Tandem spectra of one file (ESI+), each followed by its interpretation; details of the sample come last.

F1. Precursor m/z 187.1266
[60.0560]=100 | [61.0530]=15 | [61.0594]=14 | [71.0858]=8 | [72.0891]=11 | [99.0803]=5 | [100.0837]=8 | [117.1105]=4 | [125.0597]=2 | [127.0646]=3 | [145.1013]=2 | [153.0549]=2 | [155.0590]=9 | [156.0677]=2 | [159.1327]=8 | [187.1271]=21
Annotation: Tentative composition C8H16N3O2+. The selected precursor is its M+1 isotope peak. Eluted at 2.1 min.

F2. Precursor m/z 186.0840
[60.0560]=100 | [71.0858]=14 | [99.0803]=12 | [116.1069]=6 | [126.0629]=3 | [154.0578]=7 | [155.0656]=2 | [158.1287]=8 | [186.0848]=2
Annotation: [M+H]+ of C9H12O4; a weak lead is 3,4,5-Trimethoxyphenol, COc1cc(O)cc(OC)c1OC or something close to it. The selected precursor is its M+1 isotope peak. Eluted at 2.1 min.

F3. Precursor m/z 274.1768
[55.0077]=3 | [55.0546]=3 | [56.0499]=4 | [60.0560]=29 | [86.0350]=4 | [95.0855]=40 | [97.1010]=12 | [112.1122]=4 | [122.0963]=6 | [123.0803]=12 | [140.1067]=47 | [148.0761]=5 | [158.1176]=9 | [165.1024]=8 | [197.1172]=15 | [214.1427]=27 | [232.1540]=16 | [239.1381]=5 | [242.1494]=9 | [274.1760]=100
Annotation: Ion C12H24N3O4+, likely [M+H]+ of C12H23N3O4; structure open. Eluted at 2.1 min.
Peak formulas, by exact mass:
- 274.1760 = C12H24N3O4+ precursor
- 242.1494 = C11H20N3O3+
- 239.1381 = C12H19N2O3+
- 232.1540 = C11H22NO4+
- 214.1427 = C11H20NO3+
- 197.1172 = C11H17O3+
- 165.1024 = C9H13N2O+
- 158.1176 = C8H16NO2+
- 148.0761 = C9H10NO+
- 140.1067 = C8H14NO+
- 123.0803 = C8H11O+
- 122.0963 = C8H12N+
- 112.1122 = C7H14N+
- 97.1010 = C7H13+
- 95.0855 = C7H11+
- 56.0499 = C3H6N+
- 55.0546 = C4H7+

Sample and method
Source given for the study: environmental samples
Instrument: Q Exactive
Preparation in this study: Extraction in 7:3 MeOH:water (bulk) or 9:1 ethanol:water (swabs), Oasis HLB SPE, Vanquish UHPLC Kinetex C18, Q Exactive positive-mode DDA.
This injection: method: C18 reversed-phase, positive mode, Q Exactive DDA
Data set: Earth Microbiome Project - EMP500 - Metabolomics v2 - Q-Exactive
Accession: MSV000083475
